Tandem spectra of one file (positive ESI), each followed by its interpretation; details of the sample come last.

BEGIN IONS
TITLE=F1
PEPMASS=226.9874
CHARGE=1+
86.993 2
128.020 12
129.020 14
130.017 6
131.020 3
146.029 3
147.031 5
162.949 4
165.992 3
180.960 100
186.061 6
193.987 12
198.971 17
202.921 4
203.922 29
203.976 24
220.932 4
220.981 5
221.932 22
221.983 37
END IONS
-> Reads as inorganic or metal-containing ion. RT = 0.6 min

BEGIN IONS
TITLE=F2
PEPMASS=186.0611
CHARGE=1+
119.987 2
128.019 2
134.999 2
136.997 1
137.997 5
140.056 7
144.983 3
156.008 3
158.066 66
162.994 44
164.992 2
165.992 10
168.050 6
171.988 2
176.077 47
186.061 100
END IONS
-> Precursor loses CO to 158.066, CH2O2 to 140.056. RT = 0.6 min

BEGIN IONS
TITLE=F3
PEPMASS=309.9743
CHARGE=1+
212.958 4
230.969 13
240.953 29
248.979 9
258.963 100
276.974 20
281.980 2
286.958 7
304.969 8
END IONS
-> Reads as inorganic or metal-containing ion. RT = 0.6 min

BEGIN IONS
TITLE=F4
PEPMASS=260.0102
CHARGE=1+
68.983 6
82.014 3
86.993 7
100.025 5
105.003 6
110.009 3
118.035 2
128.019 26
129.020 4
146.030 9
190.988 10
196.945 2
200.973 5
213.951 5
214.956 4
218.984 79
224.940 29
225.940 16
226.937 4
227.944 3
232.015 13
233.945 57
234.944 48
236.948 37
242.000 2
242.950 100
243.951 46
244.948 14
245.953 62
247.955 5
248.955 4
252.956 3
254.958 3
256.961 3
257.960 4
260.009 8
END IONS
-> Reads as inorganic or metal-containing ion. RT = 0.6 min

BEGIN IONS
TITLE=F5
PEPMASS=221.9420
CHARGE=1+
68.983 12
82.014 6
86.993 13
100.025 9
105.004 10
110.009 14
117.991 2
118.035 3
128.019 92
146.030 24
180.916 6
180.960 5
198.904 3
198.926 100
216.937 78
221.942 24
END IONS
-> Reads as metal adduct ion. RT = 0.6 min

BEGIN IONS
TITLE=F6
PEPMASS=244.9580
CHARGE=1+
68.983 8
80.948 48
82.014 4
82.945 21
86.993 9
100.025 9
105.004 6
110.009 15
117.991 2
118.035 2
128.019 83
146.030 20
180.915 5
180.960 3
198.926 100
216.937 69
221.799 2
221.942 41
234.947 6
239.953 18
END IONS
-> Reads as inorganic or metal-containing ion. RT = 0.6 min

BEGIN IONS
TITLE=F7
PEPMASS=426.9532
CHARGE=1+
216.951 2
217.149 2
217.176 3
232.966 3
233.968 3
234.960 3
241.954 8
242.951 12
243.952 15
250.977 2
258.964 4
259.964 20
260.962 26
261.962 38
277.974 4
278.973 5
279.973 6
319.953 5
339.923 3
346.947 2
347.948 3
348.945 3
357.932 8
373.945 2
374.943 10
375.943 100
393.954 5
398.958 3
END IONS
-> Reads as inorganic or metal-containing ion. RT = 0.6 min

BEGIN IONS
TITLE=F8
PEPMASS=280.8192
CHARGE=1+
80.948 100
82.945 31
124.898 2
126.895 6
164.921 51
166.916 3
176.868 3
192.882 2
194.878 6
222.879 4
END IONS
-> Reads as inorganic or metal-containing ion. RT = 0.6 min

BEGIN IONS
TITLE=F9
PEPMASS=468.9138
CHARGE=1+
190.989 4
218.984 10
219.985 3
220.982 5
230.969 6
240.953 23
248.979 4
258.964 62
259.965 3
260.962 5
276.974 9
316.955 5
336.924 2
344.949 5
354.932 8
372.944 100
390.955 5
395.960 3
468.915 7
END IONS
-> Reads as inorganic or metal-containing ion. RT = 0.6 min

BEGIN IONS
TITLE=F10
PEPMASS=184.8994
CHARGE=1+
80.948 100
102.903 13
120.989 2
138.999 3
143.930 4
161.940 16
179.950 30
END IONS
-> Reads as inorganic or metal-containing ion. RT = 0.7 min

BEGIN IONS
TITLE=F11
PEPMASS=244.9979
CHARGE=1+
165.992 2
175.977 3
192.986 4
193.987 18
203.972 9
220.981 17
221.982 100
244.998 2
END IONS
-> Reads as inorganic or metal-containing ion. RT = 0.6 min

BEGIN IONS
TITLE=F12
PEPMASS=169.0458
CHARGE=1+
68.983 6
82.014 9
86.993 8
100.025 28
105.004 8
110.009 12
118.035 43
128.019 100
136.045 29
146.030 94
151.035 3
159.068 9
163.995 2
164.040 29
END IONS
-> Likely magnesium adduct ion: MgC5H9N2O3+. RT = 0.6 min

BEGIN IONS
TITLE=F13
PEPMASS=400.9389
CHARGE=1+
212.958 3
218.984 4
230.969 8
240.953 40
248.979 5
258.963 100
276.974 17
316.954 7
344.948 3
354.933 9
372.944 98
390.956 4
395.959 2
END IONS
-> Reads as inorganic or metal-containing ion. RT = 0.5 min

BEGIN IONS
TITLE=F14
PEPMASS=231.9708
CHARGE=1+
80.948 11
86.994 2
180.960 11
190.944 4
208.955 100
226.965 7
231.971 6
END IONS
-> Reads as inorganic or metal-containing ion. RT = 0.6 min

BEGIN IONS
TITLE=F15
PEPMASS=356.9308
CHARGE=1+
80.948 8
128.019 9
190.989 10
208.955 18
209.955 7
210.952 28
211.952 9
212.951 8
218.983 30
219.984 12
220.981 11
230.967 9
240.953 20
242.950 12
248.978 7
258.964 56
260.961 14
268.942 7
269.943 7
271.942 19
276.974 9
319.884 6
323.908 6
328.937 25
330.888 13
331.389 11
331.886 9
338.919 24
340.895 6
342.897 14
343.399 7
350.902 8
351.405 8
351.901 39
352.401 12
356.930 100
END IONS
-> Reads as inorganic or metal-containing ion. RT = 0.6 min

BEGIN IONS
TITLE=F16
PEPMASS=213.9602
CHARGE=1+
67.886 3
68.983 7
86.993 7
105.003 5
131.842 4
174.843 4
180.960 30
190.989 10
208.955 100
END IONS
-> Reads as inorganic or metal-containing ion. RT = 0.6 min

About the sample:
Source given for the study: environmental samples
Instrument: Q Exactive
Study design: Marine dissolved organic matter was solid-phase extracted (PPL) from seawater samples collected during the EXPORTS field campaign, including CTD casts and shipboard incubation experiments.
Preparation in this study: PPL solid-phase extraction of seawater DOM; stored at -80 C for two months; untargeted LC-MS/MS in positive mode on Q Exactive.
Sample: setting: shipboard incubation experiment; material: seawater dissolved organic matter (PPL extract); method: LC-MS/MS positive mode, Q Exactive
Project: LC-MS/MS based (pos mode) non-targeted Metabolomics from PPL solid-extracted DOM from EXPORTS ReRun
